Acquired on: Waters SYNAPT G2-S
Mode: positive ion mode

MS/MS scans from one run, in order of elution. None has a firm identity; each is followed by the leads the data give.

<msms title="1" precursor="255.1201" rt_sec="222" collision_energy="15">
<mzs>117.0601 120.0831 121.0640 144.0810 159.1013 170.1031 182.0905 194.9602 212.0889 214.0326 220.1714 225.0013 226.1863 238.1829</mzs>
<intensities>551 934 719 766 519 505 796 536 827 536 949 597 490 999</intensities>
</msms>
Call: Small ions: 144.0810 C10H10N+. No formula scored well. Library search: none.

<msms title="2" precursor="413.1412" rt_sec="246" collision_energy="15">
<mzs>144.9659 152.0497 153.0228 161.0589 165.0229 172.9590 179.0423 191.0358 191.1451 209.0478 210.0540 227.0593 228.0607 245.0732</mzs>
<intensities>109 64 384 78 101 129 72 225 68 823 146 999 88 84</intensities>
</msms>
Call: Ion formula probably C19H25O10+. This ion alone may not settle the call. Much of the strong signal is not assigned to this ion. The spectrum may be mixed.

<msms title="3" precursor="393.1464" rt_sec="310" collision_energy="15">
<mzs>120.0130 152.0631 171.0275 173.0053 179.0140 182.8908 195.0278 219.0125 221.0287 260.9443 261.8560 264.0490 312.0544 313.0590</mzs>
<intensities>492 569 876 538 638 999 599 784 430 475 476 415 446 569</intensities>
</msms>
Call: No formula scored well. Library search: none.

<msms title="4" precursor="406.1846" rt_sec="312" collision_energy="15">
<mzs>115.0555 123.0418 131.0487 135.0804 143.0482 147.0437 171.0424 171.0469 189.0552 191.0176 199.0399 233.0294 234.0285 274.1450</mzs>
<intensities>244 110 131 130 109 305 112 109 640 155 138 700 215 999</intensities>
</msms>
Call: Mass differences fit C5H8O4 to 274.1450. Ion formula probably C21H28NO7+. (p = 0.51)

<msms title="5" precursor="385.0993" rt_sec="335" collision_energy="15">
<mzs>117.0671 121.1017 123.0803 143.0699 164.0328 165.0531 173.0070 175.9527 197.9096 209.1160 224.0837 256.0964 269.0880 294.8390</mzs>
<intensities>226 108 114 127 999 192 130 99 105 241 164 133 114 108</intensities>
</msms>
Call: Small ions: 121.1017 C9H13+. Tentative formulas, best first: C14H17N4O9+ (score 0.40, explains 87%); C17H18N2NaO7+ (score 0.10, explains 87%). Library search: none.

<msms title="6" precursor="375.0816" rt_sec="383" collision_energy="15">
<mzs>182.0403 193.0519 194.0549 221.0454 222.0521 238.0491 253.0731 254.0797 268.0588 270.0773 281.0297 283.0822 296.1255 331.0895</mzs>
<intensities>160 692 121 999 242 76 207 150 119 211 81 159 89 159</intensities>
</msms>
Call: Likely metal adduct ion. (p = 0.63)

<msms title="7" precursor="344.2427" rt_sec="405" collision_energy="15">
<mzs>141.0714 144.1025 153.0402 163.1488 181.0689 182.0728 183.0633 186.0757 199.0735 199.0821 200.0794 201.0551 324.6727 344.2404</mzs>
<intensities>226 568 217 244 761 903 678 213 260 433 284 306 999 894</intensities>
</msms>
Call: Small ions: 163.1488 C12H19+. No formula scored well. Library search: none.

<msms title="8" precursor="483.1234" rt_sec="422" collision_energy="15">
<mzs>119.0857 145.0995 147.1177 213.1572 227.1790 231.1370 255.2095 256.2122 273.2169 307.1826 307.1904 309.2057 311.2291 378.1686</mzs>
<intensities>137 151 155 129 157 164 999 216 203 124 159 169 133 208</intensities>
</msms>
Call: Small ions: 147.1177 C11H15+, 119.0857 C9H11+. No formula scored well. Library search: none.

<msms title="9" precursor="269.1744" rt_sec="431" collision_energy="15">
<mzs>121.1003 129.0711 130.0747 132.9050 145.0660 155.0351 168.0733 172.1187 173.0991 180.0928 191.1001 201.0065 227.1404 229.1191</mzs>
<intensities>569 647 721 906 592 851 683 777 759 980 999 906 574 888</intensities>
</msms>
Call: Ion formula probably C15H25O4+. Much of the strong signal is not assigned to this ion.
